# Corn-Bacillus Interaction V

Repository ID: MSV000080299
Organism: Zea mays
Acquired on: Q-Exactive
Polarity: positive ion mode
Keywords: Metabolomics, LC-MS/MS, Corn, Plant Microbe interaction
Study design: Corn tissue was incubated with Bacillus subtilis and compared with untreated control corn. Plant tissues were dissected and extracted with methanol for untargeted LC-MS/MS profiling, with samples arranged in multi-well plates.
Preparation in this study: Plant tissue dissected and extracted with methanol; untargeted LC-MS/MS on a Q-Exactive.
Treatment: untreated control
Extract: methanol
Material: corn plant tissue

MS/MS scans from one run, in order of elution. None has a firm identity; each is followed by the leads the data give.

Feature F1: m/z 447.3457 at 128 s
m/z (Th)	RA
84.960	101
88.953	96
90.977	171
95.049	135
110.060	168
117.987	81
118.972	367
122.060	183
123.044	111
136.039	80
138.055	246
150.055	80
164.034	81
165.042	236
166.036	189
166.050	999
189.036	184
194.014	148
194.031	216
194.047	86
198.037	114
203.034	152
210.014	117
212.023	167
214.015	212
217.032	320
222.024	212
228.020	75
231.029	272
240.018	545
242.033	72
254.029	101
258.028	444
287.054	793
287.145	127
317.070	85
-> Best ion formula, uncertain: C28H47O4+. A better scan would help confirm this. Much of the strong signal is not assigned to this ion.

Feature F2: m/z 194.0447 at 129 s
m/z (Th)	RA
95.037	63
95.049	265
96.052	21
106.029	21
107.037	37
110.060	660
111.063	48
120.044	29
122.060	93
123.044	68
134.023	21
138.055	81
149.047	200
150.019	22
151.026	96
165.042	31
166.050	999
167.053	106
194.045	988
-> Ion formula C9H8NO4+; adduct and structure open. Confidence 1.00.
Ranked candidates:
DIMBOA, COc1ccc2c(c1)OC(O)C(=O)N2O as [M+H-H2O]+: 30%
COc1ccc2c(c1)N(O)C(=O)C2=O as [M+H]+: 5%
other: 65%
Fragment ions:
95.049 C6H7O+
110.060 C6H8NO+
122.060 C7H8NO+
123.044 C7H7O2+
138.055 C7H8NO2+
149.047 C8H7NO2+•
166.050 C8H8NO3+
194.045 precursor

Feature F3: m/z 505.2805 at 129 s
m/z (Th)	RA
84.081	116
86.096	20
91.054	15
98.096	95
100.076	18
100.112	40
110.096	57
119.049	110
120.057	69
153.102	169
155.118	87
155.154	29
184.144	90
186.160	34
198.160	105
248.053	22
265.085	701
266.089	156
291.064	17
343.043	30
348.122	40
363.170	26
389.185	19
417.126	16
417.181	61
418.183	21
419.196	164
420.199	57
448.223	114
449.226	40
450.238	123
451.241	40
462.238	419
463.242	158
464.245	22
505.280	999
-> Best ion formula, uncertain: C29H37N4O4+. Confidence 0.59.
Fragment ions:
84.081 C5H10N+
98.096 C6H12N+
100.112 C6H14N+
110.096 C7H12N+
119.049 C8H7O+
153.102 C8H13N2O+
155.118 C8H15N2O+
155.154 C9H19N2+
184.144 C9H18N3O+
186.160 C9H20N3O+
198.160 C10H20N3O+
265.085 C17H13O3+
348.122 C21H18NO4+
417.181 C25H25N2O4+
419.196 C25H27N2O4+
448.223 C26H30N3O4+
450.238 C26H32N3O4+
462.238 C27H32N3O4+
505.280 precursor
